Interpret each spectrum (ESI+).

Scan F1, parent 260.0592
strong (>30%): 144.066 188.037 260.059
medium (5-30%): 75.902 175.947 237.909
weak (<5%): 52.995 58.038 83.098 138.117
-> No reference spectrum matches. Ranked ion formulas (unconfirmed): C10H14NO5S+ (48% of fragment height). By mass alone: 144.066 C6H10NO3+. Eluted at 147 s.

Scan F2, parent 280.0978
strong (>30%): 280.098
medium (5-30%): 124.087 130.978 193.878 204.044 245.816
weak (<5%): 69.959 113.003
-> Best ion formula, uncertain: C12H19NNaO3S+. A better scan would help confirm this. Eluted at 142 s.

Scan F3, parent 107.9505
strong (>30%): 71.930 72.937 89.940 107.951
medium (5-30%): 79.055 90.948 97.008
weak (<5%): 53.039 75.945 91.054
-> Likely inorganic or metal-containing ion. Confidence 0.80. Eluted at 103 s.

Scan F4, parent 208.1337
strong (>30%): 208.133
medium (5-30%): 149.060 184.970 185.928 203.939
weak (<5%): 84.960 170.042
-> Best ion formula, uncertain: C12H18NO2+. Eluted at 144 s.

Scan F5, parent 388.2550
strong (>30%): 89.060 [C4H9O2+] 133.086 [C6H13O3+]
medium (5-30%): 177.112 [C8H17O4+] 371.228 [C16H35O9+]
weak (<5%): 70.066 84.081 86.097 283.174
-> [M+NH4]+ of C16H34O9, probably Octaethylene glycol, OCCOCCOCCOCCOCCOCCOCCOCCO. Class: Organooxygen compounds. Confidence 0.90. Eluted at 148 s.
Ranked candidates for C16H34O9 [M+NH4]+: 90% Octaethylene glycol, OCCOCCOCCOCCOCCOCCOCCOCCO; 10% something else

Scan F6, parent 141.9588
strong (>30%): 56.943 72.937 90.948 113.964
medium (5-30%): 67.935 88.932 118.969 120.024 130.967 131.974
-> Likely inorganic or metal-containing ion. Confidence 0.80. Eluted at 112 s.

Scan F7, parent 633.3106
strong (>30%): 70.066 [C4H8N+] 86.097 [C5H12N+] 199.071 [C8H11N2O4+] 256.092 [C8H12N6O4+•] 274.103 [C10H16N3O6+]
medium (5-30%): 84.045 [C4H6NO+] 84.081 [C5H10N+] 143.118 [C7H15N2O+] 359.191 [C14H31O10+] 387.188 [C16H27N4O7+]
-> Best ion formula, uncertain: C26H45N6O12+. Confidence 0.59. Eluted at 154 s.

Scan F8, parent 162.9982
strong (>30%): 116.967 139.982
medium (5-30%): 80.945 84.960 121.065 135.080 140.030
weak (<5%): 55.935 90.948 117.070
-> Likely inorganic or metal-containing ion. Confidence 0.80. Eluted at 138 s.

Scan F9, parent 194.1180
strong (>30%): 135.044 [C8H7O2+] 194.118 [C11H16NO2+ precursor]
medium (5-30%): 58.066 [C3H8N+]
weak (<5%): 107.049 [C7H7O+] 136.048
-> [M]+ of C11H16NO2; best candidate, uncertain: (4-carboxyphenyl)methyl-trimethylazanium, C[N+](C)(C)Cc1ccc(C(=O)O)cc1. Confidence 0.58. Eluted at 151 s.
Ranked candidates for C11H16NO2 [M]+: 58% (4-carboxyphenyl)methyl-trimethylazanium, C[N+](C)(C)Cc1ccc(C(=O)O)cc1; 6% (3-carboxyphenyl)methyl-trimethylazanium, C[N+](C)(C)Cc1cccc(C(=O)O)c1; 36% something else

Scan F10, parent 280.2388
strong (>30%): 72.081 [C4H10N+] 209.165 [C12H21N2O+] 280.238 [C16H30N3O+ precursor]
weak (<5%): 120.081 [C8H10N+] 173.163 185.211 210.168
-> Best ion formula, uncertain: C16H30N3O+. Confidence 0.58. Eluted at 153 s.

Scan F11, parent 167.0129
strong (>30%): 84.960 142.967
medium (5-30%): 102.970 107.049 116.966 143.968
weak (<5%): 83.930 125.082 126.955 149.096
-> Likely inorganic or metal-containing ion. A better scan would help confirm this. Confidence 0.78. Eluted at 126 s.

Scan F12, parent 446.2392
strong (>30%): 102.091 [C5H12NO+]
medium (5-30%): 81.070 [C6H9+] 84.081 [C5H10N+] 123.117 [C9H15+] 129.102 446.239 [C21H36NO9+ precursor]
weak (<5%): 62.061 70.066 [C4H8N+] 86.096 [C5H12N+] 435.083
-> Best ion formula, uncertain: C21H36NO9+. Confidence 0.52. Eluted at 155 s.
Ranked candidates for C21H35NO9 [M+H]+: 21% CC1(C)CC(OC(=O)CCC(=O)OCCOC(=O)CCC(=O)O)CC(C)(C)N1CCO (in silico); 79% something else

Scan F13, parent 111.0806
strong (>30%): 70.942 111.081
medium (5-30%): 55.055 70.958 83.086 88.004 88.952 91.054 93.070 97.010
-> Best ion formula, uncertain: C7H11O+. Eluted at 141 s.

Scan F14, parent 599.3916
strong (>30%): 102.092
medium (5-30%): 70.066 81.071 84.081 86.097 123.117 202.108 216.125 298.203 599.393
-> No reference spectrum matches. No formula scored well. By mass alone: 123.117 C9H15+, 102.092 C5H12NO+, 86.097 C5H12N+, 84.081 C5H10N+, 81.071 C6H9+, 70.066 C4H8N+. Eluted at 158 s.

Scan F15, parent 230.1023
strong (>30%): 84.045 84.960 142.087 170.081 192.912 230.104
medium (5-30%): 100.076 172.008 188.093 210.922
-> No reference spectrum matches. No formula scored well. Losses from the precursor: C2H2O to 188.093, C2H4O2 to 170.081, C6H10O4 to 84.045. By mass alone: 170.081 C8H12NO3+, 100.076 C5H10NO+, 84.045 C4H6NO+. Eluted at 124 s.

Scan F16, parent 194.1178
strong (>30%): 135.044 [C8H7O2+] 194.118 [C11H16NO2+ precursor]
medium (5-30%): 58.066 [C3H8N+]
weak (<5%): 107.049 [C7H7O+] 136.048 188.925
-> [M]+ of C11H16NO2; best candidate, uncertain: (4-carboxyphenyl)methyl-trimethylazanium, C[N+](C)(C)Cc1ccc(C(=O)O)cc1. Confidence 0.57. Eluted at 120 s.
Ranked candidates for C11H16NO2 [M]+: 57% (4-carboxyphenyl)methyl-trimethylazanium, C[N+](C)(C)Cc1ccc(C(=O)O)cc1; 6% (3-carboxyphenyl)methyl-trimethylazanium, C[N+](C)(C)Cc1cccc(C(=O)O)c1; 37% something else

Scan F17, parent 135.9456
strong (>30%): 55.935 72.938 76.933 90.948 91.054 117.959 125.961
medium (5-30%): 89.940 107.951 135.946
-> Likely inorganic or metal-containing ion. Confidence 0.80. Eluted at 117 s.

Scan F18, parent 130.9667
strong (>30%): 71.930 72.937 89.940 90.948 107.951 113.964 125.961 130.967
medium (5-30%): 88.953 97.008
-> Likely inorganic or metal-containing ion. Confidence 0.80. Eluted at 144 s.

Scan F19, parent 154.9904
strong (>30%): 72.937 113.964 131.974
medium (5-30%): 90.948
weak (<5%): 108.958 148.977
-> Likely inorganic or metal-containing ion. Confidence 0.80. Eluted at 132 s.

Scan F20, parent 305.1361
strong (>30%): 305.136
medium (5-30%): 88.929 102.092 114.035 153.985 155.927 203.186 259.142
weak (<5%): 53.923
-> Composition C15H22NaO5+; not identified further. A better scan would help confirm this. Eluted at 165 s.

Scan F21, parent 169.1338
strong (>30%): 58.066 [C3H8N+] 72.081 [C4H10N+] 128.951 146.961
medium (5-30%): 55.935 57.071 [C4H9+] 70.958 88.969 142.123 [C8H16NO+] 146.982
-> Best ion formula, uncertain: C9H17N2O+. This ion alone may not settle the call. Confidence 0.78. Eluted at 163 s.

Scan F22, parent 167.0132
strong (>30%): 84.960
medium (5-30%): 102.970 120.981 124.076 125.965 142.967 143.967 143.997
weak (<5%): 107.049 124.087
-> Likely inorganic or metal-containing ion. Confidence 0.80. Eluted at 157 s.

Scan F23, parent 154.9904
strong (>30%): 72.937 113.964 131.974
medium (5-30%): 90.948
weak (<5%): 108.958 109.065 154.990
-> Likely inorganic or metal-containing ion. Confidence 0.80. Eluted at 101 s.

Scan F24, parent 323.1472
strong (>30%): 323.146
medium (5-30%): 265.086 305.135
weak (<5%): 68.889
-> Best ion formula, uncertain: C15H24NaO6+. This ion alone may not settle the call. Eluted at 159 s.

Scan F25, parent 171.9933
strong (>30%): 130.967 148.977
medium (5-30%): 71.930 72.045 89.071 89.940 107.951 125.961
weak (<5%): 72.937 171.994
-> Likely inorganic or metal-containing ion. Confidence 0.80. Eluted at 147 s.

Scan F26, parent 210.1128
strong (>30%): 192.102 [C11H14NO2+] 210.113 [C11H16NO3+ precursor]
medium (5-30%): 54.920 82.958 84.960 151.040 [C8H7O3+] 186.966 187.918 205.926
weak (<5%): 67.017
-> Ion C11H16NO3+, likely [M+H]+ of C11H15NO3; structure open. Confidence 0.82. Eluted at 129 s.

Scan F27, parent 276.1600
strong (>30%): 84.081 [C5H10N+] 276.158 [C16H22NO3+ precursor]
medium (5-30%): 119.860 129.102 197.891 239.924
-> Best ion formula, uncertain: C16H22NO3+. Confidence 0.64. Eluted at 155 s.

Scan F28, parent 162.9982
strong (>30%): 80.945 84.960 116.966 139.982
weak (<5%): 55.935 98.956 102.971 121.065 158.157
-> Likely inorganic or metal-containing ion. Confidence 0.80. Eluted at 108 s.

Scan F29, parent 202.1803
strong (>30%): 62.060 [C2H8NO+] 112.112 [C7H14N+] 129.139 202.181 [C11H24NO2+ precursor]
medium (5-30%): 57.070 [C4H9+] 81.070 [C6H9+] 102.092 [C5H12NO+] 123.117 [C9H15+]
weak (<5%): 84.081 84.960
-> [M+H]+ of C11H23NO2, probably 4-Hydroxy-1-(2-hydroxyethyl)-2,2,6,6-tetramethylpiperidine, CC1(C)CC(O)CC(C)(C)N1CCO. Confidence 0.81. Eluted at 104 s.
Ranked candidates for C11H23NO2 [M+H]+: 81% 4-Hydroxy-1-(2-hydroxyethyl)-2,2,6,6-tetramethylpiperidine, CC1(C)CC(O)CC(C)(C)N1CCO; 19% something else

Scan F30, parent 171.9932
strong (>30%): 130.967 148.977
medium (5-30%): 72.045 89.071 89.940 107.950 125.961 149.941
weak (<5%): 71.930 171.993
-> Likely inorganic or metal-containing ion. Confidence 0.80. Eluted at 115 s.

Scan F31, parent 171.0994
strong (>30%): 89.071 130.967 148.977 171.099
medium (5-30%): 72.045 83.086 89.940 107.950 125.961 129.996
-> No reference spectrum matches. No formula scored well. Eluted at 97 s.

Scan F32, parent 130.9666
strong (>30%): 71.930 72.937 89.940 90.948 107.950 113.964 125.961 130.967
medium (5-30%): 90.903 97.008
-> Likely inorganic or metal-containing ion. Confidence 0.80. Eluted at 114 s.

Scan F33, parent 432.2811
strong (>30%): 89.060 [C4H9O2+] 133.086 [C6H13O3+]
medium (5-30%): 70.065 177.112 [C8H17O4+] 415.253 [C18H39O10+]
weak (<5%): 87.044
-> [M+NH4]+ of C18H38O10, probably Nonaethylene glycol, OCCOCCOCCOCCOCCOCCOCCOCCOCCO. Confidence 0.87. Eluted at 157 s.
Ranked candidates for C18H38O10 [M+NH4]+: 87% Nonaethylene glycol, OCCOCCOCCOCCOCCOCCOCCOCCOCCO; 13% something else

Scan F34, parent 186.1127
strong (>30%): 126.091 [C7H12NO+] 186.113 [C9H16NO3+ precursor]
medium (5-30%): 55.935 58.066 [C3H8N+] 87.044 [C4H7O2+] 88.022 100.076 [C5H10NO+] 144.102 [C7H14NO2+]
weak (<5%): 123.946 127.095
-> Best ion formula, uncertain: C9H16NO3+. Confidence 0.59. Eluted at 120 s.

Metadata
Species: Mus musculus
MS platform: Q Exactive
Preparation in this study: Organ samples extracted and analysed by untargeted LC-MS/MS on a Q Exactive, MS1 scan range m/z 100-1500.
Run details: material: brain; sex: female
Data set: ABX 3D Mouse Plates 22-28
Tags: 3DMouse
